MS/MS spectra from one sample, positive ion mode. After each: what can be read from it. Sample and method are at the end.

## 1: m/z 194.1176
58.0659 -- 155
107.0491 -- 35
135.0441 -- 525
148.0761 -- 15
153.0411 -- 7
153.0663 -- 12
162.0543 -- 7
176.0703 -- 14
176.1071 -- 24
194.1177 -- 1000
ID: Tentatively (4-carboxyphenyl)methyl-trimethylazanium, C[N+](C)(C)Cc1ccc(C(=O)O)cc1 (C11H16NO2, [M]+). It comes off at 0.5 min.
Possible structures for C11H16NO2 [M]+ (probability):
  (4-carboxyphenyl)methyl-trimethylazanium, C[N+](C)(C)Cc1ccc(C(=O)O)cc1, p=0.58
  (3-carboxyphenyl)methyl-trimethylazanium, C[N+](C)(C)Cc1cccc(C(=O)O)c1, p=0.06
  other, p=0.36
Peak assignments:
  m/z 58.0659 C3H8N+
  m/z 107.0491 C7H7O+ (C4H9NO lost)
  m/z 135.0441 C8H7O2+ (C3H9N lost)
  m/z 176.1071 C11H14NO+ (H2O lost)
  m/z 194.1177 C11H16NO2+ (precursor)

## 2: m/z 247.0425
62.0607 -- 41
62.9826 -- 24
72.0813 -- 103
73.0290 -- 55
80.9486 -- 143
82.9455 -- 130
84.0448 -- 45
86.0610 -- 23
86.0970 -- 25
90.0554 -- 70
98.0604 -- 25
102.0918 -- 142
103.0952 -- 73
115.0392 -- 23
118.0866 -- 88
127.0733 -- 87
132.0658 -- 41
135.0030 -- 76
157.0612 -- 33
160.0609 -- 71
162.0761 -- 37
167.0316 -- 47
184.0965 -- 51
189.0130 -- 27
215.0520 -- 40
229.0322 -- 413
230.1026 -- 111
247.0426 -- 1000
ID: The ion is C7H12NaO8+. A better scan would help confirm this. It comes off at 0.4 min.

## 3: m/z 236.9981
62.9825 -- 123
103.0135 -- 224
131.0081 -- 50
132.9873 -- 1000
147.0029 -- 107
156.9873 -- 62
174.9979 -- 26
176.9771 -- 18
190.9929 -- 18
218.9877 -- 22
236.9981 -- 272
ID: Candidate ion formulas, none certain: C7H10O5PS+ 0.18. It comes off at 0.4 min.

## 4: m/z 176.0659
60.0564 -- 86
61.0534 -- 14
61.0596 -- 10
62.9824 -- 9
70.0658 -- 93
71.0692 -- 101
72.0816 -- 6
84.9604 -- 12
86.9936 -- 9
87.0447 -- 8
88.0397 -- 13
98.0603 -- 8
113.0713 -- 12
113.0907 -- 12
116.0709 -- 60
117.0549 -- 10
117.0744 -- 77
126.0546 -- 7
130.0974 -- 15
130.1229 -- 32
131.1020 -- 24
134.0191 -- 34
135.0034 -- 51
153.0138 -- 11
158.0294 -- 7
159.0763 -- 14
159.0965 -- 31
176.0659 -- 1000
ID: Precursor loses C3H6 to 134.0191. Small ions: 113.0713 C5H9N2O+, 98.0603 C5H8NO+, 88.0397 C3H6NO2+. It comes off at 0.4 min.

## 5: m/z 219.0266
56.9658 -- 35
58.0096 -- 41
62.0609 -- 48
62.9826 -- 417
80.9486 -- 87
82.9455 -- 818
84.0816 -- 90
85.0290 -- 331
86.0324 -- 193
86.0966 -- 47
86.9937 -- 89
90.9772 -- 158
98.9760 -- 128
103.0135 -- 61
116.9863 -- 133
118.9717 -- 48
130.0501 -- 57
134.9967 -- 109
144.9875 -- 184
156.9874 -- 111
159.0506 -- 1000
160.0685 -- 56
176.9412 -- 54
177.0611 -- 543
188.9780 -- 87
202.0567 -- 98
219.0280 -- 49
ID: Small ions: 130.0501 C5H8NO3+, 85.0290 C4H5O2+. It comes off at 0.4 min.

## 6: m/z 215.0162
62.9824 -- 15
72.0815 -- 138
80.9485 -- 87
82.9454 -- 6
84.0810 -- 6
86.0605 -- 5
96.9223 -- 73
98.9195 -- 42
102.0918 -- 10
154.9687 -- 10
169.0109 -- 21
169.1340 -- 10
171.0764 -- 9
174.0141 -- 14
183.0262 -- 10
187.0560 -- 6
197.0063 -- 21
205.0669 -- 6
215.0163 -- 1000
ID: The ion is C6H8NaO7+. It comes off at 0.4 min.

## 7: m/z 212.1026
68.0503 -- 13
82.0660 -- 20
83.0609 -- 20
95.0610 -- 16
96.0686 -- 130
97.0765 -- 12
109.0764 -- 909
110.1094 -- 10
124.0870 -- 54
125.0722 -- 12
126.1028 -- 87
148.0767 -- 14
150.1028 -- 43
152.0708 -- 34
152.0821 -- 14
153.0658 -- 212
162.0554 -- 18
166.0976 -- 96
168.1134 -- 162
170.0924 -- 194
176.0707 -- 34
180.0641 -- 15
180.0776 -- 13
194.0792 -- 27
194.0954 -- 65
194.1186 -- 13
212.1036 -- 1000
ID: Likely N-Acetyl-3-methylhistidine, CC(=O)NC(Cc1cncn1C)C(=O)O (C9H13N3O3, [M+H]+). Likely class: Carboxylic acids and derivatives. It comes off at 0.4 min.
Possible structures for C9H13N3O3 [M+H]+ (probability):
  N-Acetyl-3-methylhistidine, CC(=O)NC(Cc1cncn1C)C(=O)O, p=0.71
  N-Acetyl-1-methyl-histidine, CC(=O)NC(Cc1cn(C)cn1)C(=O)O, p=0.07
  other, p=0.22
Peak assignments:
  m/z 109.0764 C6H9N2+
  m/z 124.0870 C6H10N3+ (C3H4O3 lost)
  m/z 126.1028 C6H12N3+ (C3H2O3 lost)
  m/z 150.1028 C8H12N3+ (CH2O3 lost)
  m/z 153.0658 C7H9N2O2+ (C2H5NO lost)
  m/z 166.0976 C8H12N3O+ (CH2O2 lost)
  m/z 168.1134 C8H14N3O+ (CO2 lost)
  m/z 170.0924 C7H12N3O2+ (C2H2O lost)
  m/z 212.1036 C9H14N3O3+ (precursor)

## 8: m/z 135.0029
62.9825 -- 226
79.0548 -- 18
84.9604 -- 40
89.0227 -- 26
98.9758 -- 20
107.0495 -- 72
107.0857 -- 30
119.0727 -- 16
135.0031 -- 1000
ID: No annotation. It comes off at 0.4 min.

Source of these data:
Organism: Homo sapiens
Instrument: Q Exactive
Extract: methanol-water (4:1)
Clinical group: Alzheimer's disease or chronic illness
Material: cerebrospinal fluid
Method: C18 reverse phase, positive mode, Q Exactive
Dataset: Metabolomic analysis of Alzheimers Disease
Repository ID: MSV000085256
